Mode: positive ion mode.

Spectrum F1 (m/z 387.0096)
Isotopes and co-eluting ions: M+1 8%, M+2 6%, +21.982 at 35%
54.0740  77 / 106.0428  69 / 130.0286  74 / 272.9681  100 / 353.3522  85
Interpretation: The ion is C10H13KN4O8P+. Another ion of the same compound would help confirm this. Retention time: 11.9 min. CE 50.

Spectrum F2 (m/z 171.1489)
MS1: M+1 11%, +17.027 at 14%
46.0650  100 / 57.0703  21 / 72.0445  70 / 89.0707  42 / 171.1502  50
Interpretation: Likely formula C9H18N2O ([M+H]+, ion C9H19N2O+). Likely class: Organic carbonic acids and derivatives. Retention time: 11.9 min. CE 50.
Possible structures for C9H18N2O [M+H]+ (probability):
- 3-Cyclohexyl-1,1-dimethylurea, CN(C)C(=O)NC1CCCCC1 (0.09)
- 1-Cyclohexyl-3-ethylurea, CCNC(=O)NC1CCCCC1 (0.03)
- not listed (0.88)
Peaks:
- 171.1502 precursor
- 89.0707 C3H9N2O+ loss of C6H10
- 72.0445 C3H6NO+ loss of C6H13N
- 57.0703 C4H9+ loss of C5H10N2O
- 46.0650 C2H8N+ loss of C7H11NO

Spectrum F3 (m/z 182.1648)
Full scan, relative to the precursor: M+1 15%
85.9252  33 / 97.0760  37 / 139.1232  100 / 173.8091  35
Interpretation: Likely formula C10H19N3 ([M+H]+, ion C10H20N3+). Retention time: 11.9 min. CE 50.
Peaks:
- 139.1232 C8H15N2+ loss of C2H5N
- 97.0760 C5H9N2+ loss of C5H11N

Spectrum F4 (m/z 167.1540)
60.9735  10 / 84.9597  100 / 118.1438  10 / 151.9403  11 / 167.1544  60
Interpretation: Ion formula probably C10H19N2+. Much of the strong signal is not assigned to this ion. The spectrum may be mixed. Retention time: 11.9 min. CE 50.

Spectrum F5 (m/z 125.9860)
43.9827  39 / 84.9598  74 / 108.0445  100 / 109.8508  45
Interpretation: Reads as inorganic or metal-containing ion. Retention time: 11.9 min. CE 50.

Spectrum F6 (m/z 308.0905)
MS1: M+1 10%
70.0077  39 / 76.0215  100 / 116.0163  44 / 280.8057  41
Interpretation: Ion formula probably C10H18N3O6S+. Retention time: 11.9 min. CE 50.
Possible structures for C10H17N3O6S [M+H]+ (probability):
- Gly-Cys-Glu, NCC(=O)NC(CS)C(=O)NC(CCC(=O)O)C(=O)O (0.17)
- Cys-Gly-Glu, NC(CS)C(=O)NCC(=O)NC(CCC(=O)O)C(=O)O (0.04)
- not listed (0.79)
Peaks:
- 116.0163 C4H6NOS+ loss of C6H12N2O5
- 76.0215 C2H6NS+

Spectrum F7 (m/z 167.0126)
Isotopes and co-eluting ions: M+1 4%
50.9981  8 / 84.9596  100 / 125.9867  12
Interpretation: Probably not a sample metabolite as such: calcium adduct ion, CaC5H7N2O2+. A better scan would help confirm this. Retention time: 11.9 min. CE 50.

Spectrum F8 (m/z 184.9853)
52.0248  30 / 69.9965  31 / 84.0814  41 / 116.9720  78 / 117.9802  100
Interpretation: Reads as inorganic or metal-containing ion. A better scan would help confirm this. Retention time: 11.9 min. CE 50.

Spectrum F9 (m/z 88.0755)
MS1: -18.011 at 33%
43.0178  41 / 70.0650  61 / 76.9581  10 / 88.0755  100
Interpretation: Likely formula C4H9NO ([M+H]+, ion C4H10NO+). Retention time: 11.9 min. CE 50.
Possible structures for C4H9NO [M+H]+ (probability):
- 2-(1-Aziridinyl)ethanol, OCCN1CC1 (0.17)
- 3-aminobut-3-en-2-ol, C=C(N)C(C)O (0.05)
- (1-methylaziridin-2-yl)methanol, CN1CC1CO (0.03)
- not listed (0.75)
Peaks:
- 88.0755 precursor
- 70.0650 C4H8N+ loss of H2O
- 43.0178 C2H3O+ loss of C2H7N

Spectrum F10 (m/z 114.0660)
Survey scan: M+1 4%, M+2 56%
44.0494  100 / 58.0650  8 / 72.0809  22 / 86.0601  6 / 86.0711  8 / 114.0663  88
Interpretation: [M+H]+ of C4H7N3O, probably Creatinine, CN1CC(=O)NC1=N. Likely class: Carboxylic acids and derivatives. Retention time: 11.9 min. CE 50.
Possible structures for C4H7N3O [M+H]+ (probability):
- Creatinine, CN1CC(=O)NC1=N (0.87)
- not listed (0.13)
Peaks:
- 114.0663 precursor
- 86.0711 C3H8N3+ loss of CO
- 58.0650 C3H8N+ loss of CN2O
- 44.0494 C2H6N+ loss of C2H2N2O

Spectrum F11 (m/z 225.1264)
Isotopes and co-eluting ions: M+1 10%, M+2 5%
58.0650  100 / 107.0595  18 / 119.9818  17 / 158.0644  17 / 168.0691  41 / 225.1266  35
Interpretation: Ion formula probably C8H21N2O3S+. Retention time: 11.9 min. CE 50.
Peaks:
- 225.1266 precursor
- 168.0691 C5H14NO3S+ loss of C3H7N
- 107.0595 C6H7N2+ loss of C2H14O3S
- 58.0650 C3H8N+ loss of C5H13NO3S

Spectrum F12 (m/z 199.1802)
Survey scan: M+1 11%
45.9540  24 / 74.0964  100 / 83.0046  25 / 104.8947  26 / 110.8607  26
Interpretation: Ion formula probably C11H23N2O+. Much of the strong signal is not assigned to this ion. Retention time: 11.9 min. CE 50.

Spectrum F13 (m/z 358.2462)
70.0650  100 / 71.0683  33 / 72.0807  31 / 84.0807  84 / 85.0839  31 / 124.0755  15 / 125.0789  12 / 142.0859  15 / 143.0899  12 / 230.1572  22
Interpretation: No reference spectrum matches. No formula scored well. Small ions: 142.0859 C7H12NO2+, 124.0755 C7H10NO+, 84.0807 C5H10N+, 72.0807 C4H10N+, 70.0650 C4H8N+. The spectrum may be mixed. Retention time: 11.9 min. CE 50.

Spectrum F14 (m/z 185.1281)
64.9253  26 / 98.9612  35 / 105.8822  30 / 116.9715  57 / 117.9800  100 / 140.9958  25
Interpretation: The ion is C9H17N2O2+. A better scan would help confirm this. Much of the strong signal is not assigned to this ion. The spectrum may be mixed. Retention time: 11.9 min. CE 50.

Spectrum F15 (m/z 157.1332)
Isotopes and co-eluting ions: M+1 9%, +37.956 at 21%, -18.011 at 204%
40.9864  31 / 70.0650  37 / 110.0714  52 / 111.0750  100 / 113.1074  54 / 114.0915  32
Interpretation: The ion is C8H17N2O+. A better scan would help confirm this. Retention time: 11.9 min. CE 50.

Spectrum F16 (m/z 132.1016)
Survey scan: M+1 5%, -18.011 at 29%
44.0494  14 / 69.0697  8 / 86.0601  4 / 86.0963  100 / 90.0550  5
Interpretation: Likely Leucine, CC(C)CC(N)C(=O)O or a close isomer (C6H13NO2, [M+H]+). Likely class: Carboxylic acids and derivatives. Retention time: 12.0 min. CE 50.
Possible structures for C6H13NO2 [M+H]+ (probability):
- Leucine, CC(C)CC(N)C(=O)O (0.82)
- not listed (0.18)
Peaks:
- 90.0550 C3H8NO2+ loss of C3H6
- 86.0963 C5H12N+ loss of CH2O2
- 69.0697 C5H9+ loss of CH5NO2
- 44.0494 C2H6N+ loss of C4H8O2

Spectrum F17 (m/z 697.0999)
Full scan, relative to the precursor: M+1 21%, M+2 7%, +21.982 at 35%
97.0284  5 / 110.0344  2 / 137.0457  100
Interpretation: Ion formula probably C20H27N8O16P2+. Retention time: 12.0 min. CE 50.
Possible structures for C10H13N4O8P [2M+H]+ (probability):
- Inosine-5'-monophosphate, O=c1nc[nH]c2c1ncn2C1OC(COP(=O)(O)O)C(O)C1O (0.30)
- not listed (0.70)
Peaks:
- 137.0457 C5H5N4O+
- 97.0284 C5H5O2+

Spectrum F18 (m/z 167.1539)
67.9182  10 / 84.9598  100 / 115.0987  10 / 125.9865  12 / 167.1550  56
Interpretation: Ion formula probably C10H19N2+. Much of the strong signal is not assigned to this ion. The spectrum may be mixed. Retention time: 12.0 min. CE 50.

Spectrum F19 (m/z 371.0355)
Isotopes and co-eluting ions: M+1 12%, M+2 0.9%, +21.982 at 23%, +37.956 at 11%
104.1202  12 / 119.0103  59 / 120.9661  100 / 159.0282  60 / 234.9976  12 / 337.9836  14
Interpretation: [M+Na]+ of C10H13N4O8P, probably Inosine-5'-monophosphate, O=c1nc[nH]c2c1ncn2C1OC(COP(=O)(O)O)C(O)C1O. Likely class: Purine nucleotides. Retention time: 12.0 min. CE 50.
Possible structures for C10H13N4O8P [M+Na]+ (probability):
- Inosine-5'-monophosphate, O=c1nc[nH]c2c1ncn2C1OC(COP(=O)(O)O)C(O)C1O (0.73)
- not listed (0.27)
Peaks:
- 119.0103 C5H4NaO2+

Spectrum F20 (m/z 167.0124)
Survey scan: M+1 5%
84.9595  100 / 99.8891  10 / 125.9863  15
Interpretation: Reads as inorganic or metal-containing ion. A better scan would help confirm this. Retention time: 12.0 min. CE 50.

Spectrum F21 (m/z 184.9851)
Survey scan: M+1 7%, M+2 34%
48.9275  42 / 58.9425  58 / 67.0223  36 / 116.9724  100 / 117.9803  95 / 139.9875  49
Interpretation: Reads as inorganic or metal-containing ion. Retention time: 12.0 min. CE 50.

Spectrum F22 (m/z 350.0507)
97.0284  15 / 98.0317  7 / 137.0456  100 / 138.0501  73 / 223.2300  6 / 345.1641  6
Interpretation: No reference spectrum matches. No formula scored well. Small ions: 137.0456 C5H5N4O+, 97.0284 C5H5O2+. The spectrum may be mixed. Retention time: 12.0 min. CE 50.

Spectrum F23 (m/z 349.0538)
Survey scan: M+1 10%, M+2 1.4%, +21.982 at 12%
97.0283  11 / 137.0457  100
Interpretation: [M+H]+ of C10H13N4O8P, probably Inosine-5'-monophosphate, O=c1nc[nH]c2c1ncn2C1OC(COP(=O)(O)O)C(O)C1O. Likely class: Purine nucleotides. Retention time: 12.0 min. CE 50.
Possible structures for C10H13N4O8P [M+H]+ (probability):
- Inosine-5'-monophosphate, O=c1nc[nH]c2c1ncn2C1OC(COP(=O)(O)O)C(O)C1O (0.88)
- not listed (0.12)
Peaks:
- 137.0457 C5H5N4O+
- 97.0283 C5H5O2+

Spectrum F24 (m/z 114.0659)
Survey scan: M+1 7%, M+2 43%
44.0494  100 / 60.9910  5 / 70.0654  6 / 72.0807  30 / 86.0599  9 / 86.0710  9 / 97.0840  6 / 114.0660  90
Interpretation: [M+H]+ of C4H7N3O, probably Creatinine, CN1CC(=O)NC1=N. Likely class: Carboxylic acids and derivatives. Retention time: 12.0 min. CE 50.
Possible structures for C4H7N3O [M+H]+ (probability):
- Creatinine, CN1CC(=O)NC1=N (0.87)
- not listed (0.13)
Peaks:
- 114.0660 precursor
- 86.0710 C3H8N3+ loss of CO
- 44.0494 C2H6N+ loss of C2H2N2O

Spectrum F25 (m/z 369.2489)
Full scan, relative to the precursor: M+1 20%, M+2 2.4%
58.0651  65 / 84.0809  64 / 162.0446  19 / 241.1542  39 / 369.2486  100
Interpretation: Ion formula probably C18H33N4O4+. A better scan would help confirm this. Retention time: 12.0 min. CE 50.
Peaks:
- 369.2486 precursor
- 241.1542 C12H21N2O3+ loss of C6H12N2O
- 84.0809 C5H10N+
- 58.0651 C3H8N+

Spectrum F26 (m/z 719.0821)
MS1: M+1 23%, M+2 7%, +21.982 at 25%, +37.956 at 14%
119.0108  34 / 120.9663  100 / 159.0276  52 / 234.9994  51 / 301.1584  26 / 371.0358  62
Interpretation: The ion is C20H26N8NaO16P2+. Retention time: 12.0 min. CE 50.

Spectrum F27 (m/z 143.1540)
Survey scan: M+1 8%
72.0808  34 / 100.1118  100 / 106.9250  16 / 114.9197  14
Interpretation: Likely formula C8H18N2 ([M+H]+, ion C8H19N2+). Retention time: 12.0 min. CE 50.
Peaks:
- 100.1118 C6H14N+ loss of C2H5N
- 72.0808 C4H10N+ loss of C4H9N

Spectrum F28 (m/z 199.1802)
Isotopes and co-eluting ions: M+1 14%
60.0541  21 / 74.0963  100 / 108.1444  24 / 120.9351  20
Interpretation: Likely formula C11H22N2O ([M+H]+, ion C11H23N2O+). Retention time: 12.0 min. CE 50.
Peaks:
- 74.0963 C4H12N+ loss of C7H11NO

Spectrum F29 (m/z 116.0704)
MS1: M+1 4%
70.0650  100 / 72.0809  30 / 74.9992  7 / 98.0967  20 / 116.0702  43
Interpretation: Likely formula C5H9NO2 ([M+H]+, ion C5H10NO2+). Likely class: Carboxylic acids and derivatives. Retention time: 12.0 min. CE 50.
Possible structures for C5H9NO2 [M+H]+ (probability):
- Proline, O=C(O)C1CCCN1 (0.37)
- not listed (0.63)
Peaks:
- 116.0702 precursor
- 72.0809 C4H10N+ loss of CO2
- 70.0650 C4H8N+ loss of CH2O2

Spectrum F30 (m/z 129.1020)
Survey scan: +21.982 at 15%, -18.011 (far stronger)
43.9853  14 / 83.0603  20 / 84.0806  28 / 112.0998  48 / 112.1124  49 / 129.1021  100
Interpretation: The ion is C6H13N2O+. Retention time: 12.0 min. CE 50.
Possible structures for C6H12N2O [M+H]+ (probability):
- 1-oxido-4-aza-1-azoniabicyclo[2.2.2]octane, [O-][N+]12CCN(CC1)CC2 (0.22)
- 6-hydroxy-1,6-diazabicyclo[3.2.1]octane, ON1CN2CCCC1C2 (0.04)
- not listed (0.74)
Peaks:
- 129.1021 precursor
- 84.0806 C5H10N+ loss of CH3NO
- 83.0603 C4H7N2+ loss of C2H6O

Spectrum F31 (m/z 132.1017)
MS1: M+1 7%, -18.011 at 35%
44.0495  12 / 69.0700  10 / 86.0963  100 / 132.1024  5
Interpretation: Likely Leucine, CC(C)CC(N)C(=O)O or a close isomer (C6H13NO2, [M+H]+). Likely class: Carboxylic acids and derivatives. Retention time: 12.0 min. CE 50.
Possible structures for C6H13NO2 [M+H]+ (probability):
- Leucine, CC(C)CC(N)C(=O)O (0.82)
- not listed (0.18)
Peaks:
- 132.1024 precursor
- 86.0963 C5H12N+ loss of CH2O2
- 69.0700 C5H9+ loss of CH5NO2
- 44.0495 C2H6N+ loss of C4H8O2

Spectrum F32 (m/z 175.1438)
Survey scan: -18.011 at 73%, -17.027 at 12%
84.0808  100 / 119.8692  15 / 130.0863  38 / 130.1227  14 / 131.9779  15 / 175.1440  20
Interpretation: Likely formula C8H18N2O2 ([M+H]+, ion C8H19N2O2+). Likely class: Carboxylic acids and derivatives. Retention time: 12.0 min. CE 50.
Possible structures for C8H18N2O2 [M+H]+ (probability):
- N6,N6-Dimethyllysine, CN(C)CCCCC(N)C(=O)O (0.37)
- 2-amino-6-(ethylamino)hexanoic acid, CCNCCCCC(N)C(=O)O (0.05)
- not listed (0.58)
Peaks:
- 175.1440 precursor
- 130.1227 C7H16NO+ loss of CH3NO
- 130.0863 C6H12NO2+ loss of C2H7N
- 84.0808 C5H10N+ loss of C3H9NO2

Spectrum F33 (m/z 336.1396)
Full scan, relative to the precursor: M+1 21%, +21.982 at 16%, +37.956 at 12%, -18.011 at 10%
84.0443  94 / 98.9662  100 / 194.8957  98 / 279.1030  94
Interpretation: Ion formula probably C12H22N3O8+. A better scan would help confirm this. Much of the strong signal is not assigned to this ion. Retention time: 12.0 min. CE 50.

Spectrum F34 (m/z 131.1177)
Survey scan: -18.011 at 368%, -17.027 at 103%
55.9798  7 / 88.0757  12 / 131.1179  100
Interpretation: Likely formula C6H14N2O ([M+H]+, ion C6H15N2O+). A better scan would help confirm this. Retention time: 12.0 min. CE 50.
Peaks:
- 131.1179 precursor
- 88.0757 C4H10NO+ loss of C2H5N

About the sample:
Acquired on: Thermo Orbitrap Exploris 240
Run type: pooled QC
This injection: material: Red blood cells; chromatography: HILIC; Atlantis Premier BEH Z-HILIC (100 x 2.1mm, 1.7um)
Project: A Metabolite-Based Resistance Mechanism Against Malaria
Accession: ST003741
